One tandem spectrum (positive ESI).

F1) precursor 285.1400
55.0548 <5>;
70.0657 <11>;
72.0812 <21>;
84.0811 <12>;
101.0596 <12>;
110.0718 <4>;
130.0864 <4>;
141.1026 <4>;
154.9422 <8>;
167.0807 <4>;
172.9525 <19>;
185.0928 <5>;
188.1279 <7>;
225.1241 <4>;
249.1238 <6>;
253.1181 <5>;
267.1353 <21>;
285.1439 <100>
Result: By mass alone: 141.1026 C7H13N2O+, 130.0864 C6H12NO2+, 110.0718 C5H8N3+, 101.0596 C5H9O2+, 84.0811 C5H10N+, 72.0812 C4H10N+, 70.0657 C4H8N+. Possible markers: 110.0718 (histidine immonium), 84.0811 (lysine or pipecolate immonium), 70.0657 (proline immonium). Retention 26 s.

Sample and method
Source: Homo sapiens
Acquired on: Q Exactive
Sample: material: saliva; time: waking; extract: 80% methanol
Study: SEED - Saliva Dataset
Repository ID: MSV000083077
